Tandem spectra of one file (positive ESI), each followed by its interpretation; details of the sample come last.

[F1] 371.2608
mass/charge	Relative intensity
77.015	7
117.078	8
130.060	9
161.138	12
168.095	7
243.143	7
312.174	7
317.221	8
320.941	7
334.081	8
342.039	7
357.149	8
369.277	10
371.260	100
Best ion formula, uncertain: C24H35O3+. This scan alone may not settle the call. Observed at 4.5 min.

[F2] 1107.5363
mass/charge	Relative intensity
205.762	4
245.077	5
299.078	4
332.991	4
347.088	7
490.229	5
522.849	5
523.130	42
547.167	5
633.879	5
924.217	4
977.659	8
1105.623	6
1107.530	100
Likely formula C54H84O22 ([M+Na]+, ion C54H84NaO22+). Observed at 4.8 min.

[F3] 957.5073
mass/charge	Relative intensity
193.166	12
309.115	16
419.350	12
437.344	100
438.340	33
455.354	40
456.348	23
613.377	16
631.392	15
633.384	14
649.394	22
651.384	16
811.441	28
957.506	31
Best ion formula, uncertain: C48H77O19+. Estimated probability 0.83. Observed at 4.1 min.
Peaks:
  419.350 C27H47O3+
  455.354 C30H47O3+
  631.392 C29H59O14+
  633.384 C32H57O12+
  649.394 C36H57O10+
  651.384 C28H59O16+
  811.441 C42H67O15+ loss of C6H10O4
  957.506 precursor
Ranked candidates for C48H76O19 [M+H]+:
  CC1OC(OC2C(OC3C(OC4CCC5(C)C(CCC6(C)C5C(=O)C=C5C7CC(C)(C)CC(O)C7(C)CCC56C)C4(C)CO)OC(C(=O)O)C(O)C3O)OC(CO)C(O)C2O)C(O)C(O)C1O, p=0.07
  CC1OC(OC2C(OC3CCC4(C)C(CCC5(C)C4CC=C4C6CC(C)(C)CCC6(C(=O)OC6OC(CO)C(O)C(O)C6O)C(O)CC45C)C3(C)C)OC(C(=O)O)C(O)C2O)C(O)C(O)C1O, p=0.04
  CC1OC(OC2C(OC3C(OC4CCC5(C)C(CCC6(C)C5CC=C5C7CC(C)(C)CC(O)C7(C)C(=O)CC56CO)C4(C)C)OC(C(=O)O)C(O)C3O)OC(CO)C(O)C2O)C(O)C(O)C1O, p=0.04
  none of these, p=0.85

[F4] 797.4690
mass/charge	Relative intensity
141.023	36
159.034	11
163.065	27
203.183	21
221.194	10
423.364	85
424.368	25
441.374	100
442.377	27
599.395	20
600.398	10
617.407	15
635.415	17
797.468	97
[M+H]+ of C42H68O14; a weak lead is Soyasaponin III, CC1(C)CC(O)C2(C)CCC3(C)C(=CCC4C5(C)CCC(OC6OC(C(=O)O)C(O)C(O)C6OC6OC(CO)C(O)C(O)C6O)C(C)(CO)C5CCC43C)C2C1 or something close to it. This scan alone may not settle the call. Estimated probability 0.51. Observed at 4.7 min.
Peaks:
  423.364 C30H47O+
  441.374 C30H49O2+
  599.395 C36H55O7+ loss of C6H14O7
  617.407 C36H57O8+ loss of C6H12O6
  635.415 C36H59O9+ loss of C6H10O5
  797.468 precursor
Ranked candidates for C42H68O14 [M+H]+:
  Soyasaponin III, CC1(C)CC(O)C2(C)CCC3(C)C(=CCC4C5(C)CCC(OC6OC(C(=O)O)C(O)C(O)C6OC6OC(CO)C(O)C(O)C6O)C(C)(CO)C5CCC43C)C2C1, p=0.33
  CC1(C)CC2C3=CCC4C5(C)CCC(OC6OC(C(=O)O)C(O)C(O)C6OC6OC(CO)C(O)C(O)C6O)C(C)(CO)C5CCC4(C)C3(C)CCC2(C)CC1O, p=0.09
  none of these, p=0.58

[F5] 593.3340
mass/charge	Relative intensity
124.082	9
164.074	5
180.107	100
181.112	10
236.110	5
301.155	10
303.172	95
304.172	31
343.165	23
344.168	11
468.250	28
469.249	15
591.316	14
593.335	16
Likely formula C33H44N4O6 ([M+H]+, ion C33H45N4O6+). Likely class: Tetrapyrroles and derivatives. Estimated probability 0.95. Observed at 4.7 min.
Peaks:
  301.155 C17H21N2O3+
  304.172 C21H22NO+
  343.165 C19H23N2O4+
  469.249 C30H33N2O3+ loss of C3H12N2O3
  593.335 precursor
Ranked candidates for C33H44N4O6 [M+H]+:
  Urobilinogen, CCC1=C(C)C(Cc2[nH]c(Cc3[nH]c(CC4NC(=O)C(C)=C4CC)c(C)c3CCC(=O)O)c(CCC(=O)O)c2C)NC1=O, p=0.47
  CCC1=C(C)C(Cc2[nH]c(Cc3[nH]c(CC4NC(=O)C(CC)=C4C)c(C)c3CCC(=O)O)c(CCC(=O)O)c2C)NC1=O, p=0.14
  none of these, p=0.39

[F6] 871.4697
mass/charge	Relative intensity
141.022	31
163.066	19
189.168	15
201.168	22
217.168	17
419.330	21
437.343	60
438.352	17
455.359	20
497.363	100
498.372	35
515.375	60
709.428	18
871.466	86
Best ion formula, uncertain: C44H71O17+. This scan alone may not settle the call. Estimated probability 0.79. Observed at 4.0 min.
Peaks:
  419.330 C30H43O+
  437.343 C30H45O2+
  497.363 C32H49O4+
  515.375 C32H51O5+
  709.428 C42H61O9+ loss of C2H10O8
  871.466 precursor

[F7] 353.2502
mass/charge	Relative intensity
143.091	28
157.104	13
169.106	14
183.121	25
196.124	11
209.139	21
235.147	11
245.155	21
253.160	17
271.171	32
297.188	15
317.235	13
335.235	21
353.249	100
Best ion formula, uncertain: C24H33O2+. This scan alone may not settle the call. Observed at 4.2 min.

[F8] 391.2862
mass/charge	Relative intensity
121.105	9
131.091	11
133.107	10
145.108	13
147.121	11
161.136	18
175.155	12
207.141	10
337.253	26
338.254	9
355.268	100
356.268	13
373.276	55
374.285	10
Ion formula C24H39O4+; adduct and structure open. Observed at 4.2 min.

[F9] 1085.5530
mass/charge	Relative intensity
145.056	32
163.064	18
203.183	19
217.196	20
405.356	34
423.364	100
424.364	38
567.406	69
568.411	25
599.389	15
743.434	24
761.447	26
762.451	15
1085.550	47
[M+H]+ of C54H84O22; a weak lead is CC1=C(O)C(=O)CC(OC2CC(C)(C)CC3C4=CCC5C6(C)CCC(OC7OC(C(=O)O)C(O)C(O)C7OC7OC(CO)C(O)C(O)C7OC7OC(CO)C(O)C(O)C7O)C(C)(CO)C6CCC5(C)C4(C)CCC23C)O1 or something close to it. This scan alone may not settle the call. Estimated probability 0.61. Observed at 4.8 min.
Peaks:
  217.196 C16H25+
  405.356 C23H49O5+
  423.364 C30H47O+
  743.434 C42H63O11+
  761.447 C42H65O12+
  1085.550 precursor
Ranked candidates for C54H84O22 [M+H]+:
  CC1=C(O)C(=O)CC(OC2CC(C)(C)CC3C4=CCC5C6(C)CCC(OC7OC(C(=O)O)C(O)C(O)C7OC7OC(CO)C(O)C(O)C7OC7OC(CO)C(O)C(O)C7O)C(C)(CO)C6CCC5(C)C4(C)CCC23C)O1, p=0.61
  CC1=C(O)C(=O)CC(OC23CCC(C)(C)CC2C2=CCC4C5(C)CCC(OC6OC(C(=O)O)C(O)C(O)C6OC6OC(CO)C(O)C(O)C6OC6OC(CO)C(O)C(O)C6O)C(C)(CO)C5CCC4(C)C2(C)CC3C)O1, p=0.07
  none of these, p=0.32

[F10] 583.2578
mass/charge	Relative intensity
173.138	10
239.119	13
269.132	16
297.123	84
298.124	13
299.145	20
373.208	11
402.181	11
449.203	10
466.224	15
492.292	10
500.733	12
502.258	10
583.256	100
Best ion formula, uncertain: C33H35N4O6+. Estimated probability 0.86. Observed at 4.7 min.
Peaks:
  173.138 C7H17N4O+
  239.119 C15H15N2O+
  269.132 C21H17+
  297.123 C17H17N2O3+
  299.145 C22H19O+
  402.181 C24H24N3O3+ loss of C9H11NO3
  466.224 C27H32NO6+ loss of C6H3N3
  583.256 precursor
Ranked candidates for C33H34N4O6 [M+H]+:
  C=Cc1c(C=C2NC(=O)C(CCC(=O)O)=C2C)[nH]c(C=c2[nH]c(=CC3=NC(=O)C(CCC(=O)O)=C3C)c(C)c2C=C)c1C, p=0.07
  C=CC1=C(C)C(=O)NC1=Cc1[nH]c(Cc2[nH]c3c(c2CCC(=O)O)C(C)C2=C(C=C)C(=O)NC2=C3)c(CCC(=O)O)c1C, p=0.04
  none of these, p=0.89

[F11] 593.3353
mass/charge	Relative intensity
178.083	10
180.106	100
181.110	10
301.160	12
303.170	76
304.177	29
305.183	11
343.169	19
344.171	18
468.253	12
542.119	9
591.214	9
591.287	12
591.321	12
Likely formula C33H44N4O6 ([M+H]+, ion C33H45N4O6+). Likely class: Tetrapyrroles and derivatives. Estimated probability 0.89. Observed at 4.7 min.
Peaks:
  178.083 C5H12N3O4+
  301.160 C22H21O+
  303.170 C17H23N2O3+
  304.177 C14H26NO6+
  305.183 C12H25N4O5+
  343.169 C24H23O2+
Ranked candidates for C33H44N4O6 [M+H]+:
  Urobilinogen, CCC1=C(C)C(Cc2[nH]c(Cc3[nH]c(CC4NC(=O)C(C)=C4CC)c(C)c3CCC(=O)O)c(CCC(=O)O)c2C)NC1=O, p=0.47
  CCC1=C(C)C(Cc2[nH]c(Cc3[nH]c(CC4NC(=O)C(CC)=C4C)c(C)c3CCC(=O)O)c(CCC(=O)O)c2C)NC1=O, p=0.04
  CCC1=C(C)C(Cc2[nH]c(Cc3[nH]c(C=C4NC(=O)C(C)C4CC)c(C)c3CCC(=O)O)c(CCC(=O)O)c2C)NC1=O, p=0.03
  none of these, p=0.46

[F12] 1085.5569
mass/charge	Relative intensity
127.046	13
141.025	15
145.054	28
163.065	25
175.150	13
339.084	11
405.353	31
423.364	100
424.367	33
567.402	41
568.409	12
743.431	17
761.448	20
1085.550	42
Ion formula C54H85O22+; adduct and structure open. This scan alone may not settle the call. Observed at 4.8 min.

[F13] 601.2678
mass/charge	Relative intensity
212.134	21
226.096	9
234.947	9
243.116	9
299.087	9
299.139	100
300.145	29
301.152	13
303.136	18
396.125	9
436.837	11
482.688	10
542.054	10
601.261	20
Best ion formula, uncertain: C33H37N4O7+. This scan alone may not settle the call. Estimated probability 0.74. Observed at 4.5 min.
Peaks:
  226.096 C13H12N3O+
  243.116 C19H15+
  299.139 C17H19N2O3+
  300.145 C14H22NO6+
  396.125 C25H18NO4+
  601.261 precursor

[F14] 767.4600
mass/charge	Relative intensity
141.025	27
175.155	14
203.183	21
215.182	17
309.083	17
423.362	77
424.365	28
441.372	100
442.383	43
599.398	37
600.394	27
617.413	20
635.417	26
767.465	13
[M+H]+ of C41H66O13; a weak lead is Soyasaponin IV, CC1(C)CC(O)C2(C)CCC3(C)C(=CCC4C5(C)CCC(OC6OC(C(=O)O)C(O)C(O)C6OC6OCC(O)C(O)C6O)C(C)(CO)C5CCC43C)C2C1 or something close to it. Estimated probability 0.54. Observed at 4.8 min.
Peaks:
  309.083 C11H17O10+
  423.362 C30H47O+
  441.372 C30H49O2+
  617.413 C29H61O13+ loss of C12H6
  635.417 C36H59O9+ loss of C5H8O4
  767.465 precursor
Ranked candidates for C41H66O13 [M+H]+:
  Soyasaponin IV, CC1(C)CC(O)C2(C)CCC3(C)C(=CCC4C5(C)CCC(OC6OC(C(=O)O)C(O)C(O)C6OC6OCC(O)C(O)C6O)C(C)(CO)C5CCC43C)C2C1, p=0.16
  none of these, p=0.84

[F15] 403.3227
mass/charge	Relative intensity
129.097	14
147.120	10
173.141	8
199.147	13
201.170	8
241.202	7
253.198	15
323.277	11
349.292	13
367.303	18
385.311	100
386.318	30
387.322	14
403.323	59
Best ion formula, uncertain: C26H43O3+. Estimated probability 0.61. Observed at 4.4 min.
Peaks:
  199.147 C15H19+
  349.292 C26H37+ loss of 3 H2O
  385.311 C26H41O2+ loss of H2O
  403.323 precursor

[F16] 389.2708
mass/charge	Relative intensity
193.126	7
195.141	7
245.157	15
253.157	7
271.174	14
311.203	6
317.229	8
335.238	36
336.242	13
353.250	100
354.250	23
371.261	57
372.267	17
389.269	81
Ion formula C24H37O4+; adduct and structure open. Likely class: Steroids and steroid derivatives. This scan alone may not settle the call. Estimated probability 0.98. Observed at 4.2 min.
Peaks:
  311.203 C21H27O2+ loss of C3H10O2
  317.229 C24H29+ loss of H8O4
  335.238 C24H31O+ loss of 3 H2O
  353.250 C24H33O2+ loss of 2 H2O
  371.261 C24H35O3+ loss of H2O
  389.269 precursor
Ranked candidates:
  3,12-Diketocholanic acid, CC(CCC(=O)O)C1CCC2C3CCC4CC(=O)CCC4(C)C3CC(=O)C12C as [M+H]+, p=0.06
  CC(CCC(=O)O)C1CCC2C3C(O)C(O)C4CC(O)CCC4(C)C3CC(O)C12C as [M+H-2H2O]+, p=0.03
  7-Ketodeoxycholic acid, CC(CCC(=O)O)C1CCC2C3C(=O)CC4CC(O)CCC4(C)C3CC(O)C12C as [M+H-H2O]+, p=0.03
  none of these, p=0.88

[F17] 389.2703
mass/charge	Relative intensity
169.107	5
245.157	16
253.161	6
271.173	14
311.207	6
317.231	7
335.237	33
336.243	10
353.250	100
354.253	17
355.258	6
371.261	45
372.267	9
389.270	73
[M+H-H2O]+ of C24H38O5; best candidate, uncertain: 7-Ketodeoxycholic acid, CC(CCC(=O)O)C1CCC2C3C(=O)CC4CC(O)CCC4(C)C3CC(O)C12C. Likely class: Steroids and steroid derivatives. Estimated probability 0.70. Observed at 4.2 min.
Peaks:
  335.237 C24H31O+ loss of 3 H2O
  353.250 C24H33O2+ loss of 2 H2O
  371.261 C24H35O3+ loss of H2O
  389.270 precursor
Ranked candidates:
  7-Ketodeoxycholic acid, CC(CCC(=O)O)C1CCC2C3C(=O)CC4CC(O)CCC4(C)C3CC(O)C12C as [M+H-H2O]+, p=0.70
  CC(CCC(=O)O)C1CCC2C3=CCC4CC(O)CCC4(C)C3=CC(O)C21C as [M+H]+, p=0.04
  none of these, p=0.26

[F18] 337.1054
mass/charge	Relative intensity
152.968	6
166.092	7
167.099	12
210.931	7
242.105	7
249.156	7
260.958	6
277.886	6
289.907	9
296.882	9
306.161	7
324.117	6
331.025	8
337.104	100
Ion formula C18H18NaO5+; adduct and structure open. This ion alone may not settle the call. Observed at 4.3 min.

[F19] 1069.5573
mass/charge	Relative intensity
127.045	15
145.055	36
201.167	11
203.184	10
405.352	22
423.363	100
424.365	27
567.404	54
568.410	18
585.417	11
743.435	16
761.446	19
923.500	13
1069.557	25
Ion formula C54H85O21+; adduct and structure open. This scan alone may not settle the call. Observed at 4.9 min.

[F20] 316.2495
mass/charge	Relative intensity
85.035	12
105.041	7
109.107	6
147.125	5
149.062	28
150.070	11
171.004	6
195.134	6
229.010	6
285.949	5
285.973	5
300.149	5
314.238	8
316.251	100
Ion formula C17H34NO4+; adduct and structure open. This scan alone may not settle the call. Observed at 4.3 min.

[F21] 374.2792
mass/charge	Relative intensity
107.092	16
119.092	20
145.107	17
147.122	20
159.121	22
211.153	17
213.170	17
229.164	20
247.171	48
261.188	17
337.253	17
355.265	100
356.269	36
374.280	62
By mass alone: 145.107 C5H13N4O+. Formula: undetermined. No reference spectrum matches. Observed at 4.2 min.

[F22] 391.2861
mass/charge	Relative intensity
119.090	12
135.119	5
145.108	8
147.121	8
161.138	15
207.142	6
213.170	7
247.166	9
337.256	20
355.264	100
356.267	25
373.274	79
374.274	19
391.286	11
Ion formula C24H39O4+; adduct and structure open. This scan alone may not settle the call. Estimated probability 0.98. Observed at 4.2 min.
Peaks:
  355.264 C24H35O2+ loss of 2 H2O
  373.274 C24H37O3+ loss of H2O
  391.286 precursor

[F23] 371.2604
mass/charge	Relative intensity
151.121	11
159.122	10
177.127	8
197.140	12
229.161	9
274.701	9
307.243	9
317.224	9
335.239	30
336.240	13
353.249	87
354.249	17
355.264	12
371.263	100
Precursor loses H2O to 353.249, 2 H2O to 335.239. Formula: undetermined. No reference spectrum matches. Observed at 4.2 min.

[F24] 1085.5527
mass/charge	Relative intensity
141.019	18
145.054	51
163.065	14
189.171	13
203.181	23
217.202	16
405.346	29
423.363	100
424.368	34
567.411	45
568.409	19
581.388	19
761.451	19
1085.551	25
[M+H]+ of C54H84O22; a weak lead is CC1=C(O)C(=O)CC(OC2CC(C)(C)CC3C4=CCC5C6(C)CCC(OC7OC(C(=O)O)C(O)C(O)C7OC7OC(CO)C(O)C(O)C7OC7OC(CO)C(O)C(O)C7O)C(C)(CO)C6CCC5(C)C4(C)CCC23C)O1 or something close to it. Observed at 4.9 min.

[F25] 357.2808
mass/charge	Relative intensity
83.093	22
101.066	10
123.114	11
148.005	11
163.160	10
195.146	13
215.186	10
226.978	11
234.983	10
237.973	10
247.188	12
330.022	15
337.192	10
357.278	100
Best ion formula, uncertain: C24H37O2+. This scan alone may not settle the call. Observed at 4.4 min.

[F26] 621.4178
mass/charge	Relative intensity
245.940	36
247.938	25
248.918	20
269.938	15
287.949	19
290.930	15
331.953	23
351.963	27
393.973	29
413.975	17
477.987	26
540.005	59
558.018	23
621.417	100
Ion formula C30H62NaO11+; adduct and structure open. This ion alone may not settle the call. Some main peaks are unassigned, so the spectrum may be mixed. Observed at 4.9 min.

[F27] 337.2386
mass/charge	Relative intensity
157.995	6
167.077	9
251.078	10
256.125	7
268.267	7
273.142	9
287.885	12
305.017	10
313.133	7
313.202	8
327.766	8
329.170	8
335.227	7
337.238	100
Best ion formula, uncertain: C20H33O4+. This scan alone may not settle the call. Observed at 4.9 min.

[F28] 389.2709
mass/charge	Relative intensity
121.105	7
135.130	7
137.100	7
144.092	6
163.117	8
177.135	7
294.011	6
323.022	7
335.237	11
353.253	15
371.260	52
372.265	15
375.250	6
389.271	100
Best ion formula, uncertain: C24H37O4+. Observed at 4.0 min.

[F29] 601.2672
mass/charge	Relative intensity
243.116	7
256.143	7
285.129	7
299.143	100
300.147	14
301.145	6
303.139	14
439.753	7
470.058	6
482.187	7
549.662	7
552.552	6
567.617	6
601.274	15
Likely formula C33H36N4O7 ([M+H]+, ion C33H37N4O7+). Likely class: Tetrapyrroles and derivatives. This scan alone may not settle the call. Estimated probability 0.87. Observed at 4.4 min.
Peaks:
  243.116 C19H15+
  256.143 C15H18N3O+
  285.129 C21H17O+
  299.143 C22H19O+
  303.139 C21H19O2+
  482.187 C32H24N3O2+ loss of CH13NO5

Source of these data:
Species: Homo sapiens
Mass spectrometer: impact
Clinical group: healthy
Extract: ethanol-water (9:1)
Method: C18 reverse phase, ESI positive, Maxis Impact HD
Material: feces
Time: day 18
Project: Malawi Legume Study
Repository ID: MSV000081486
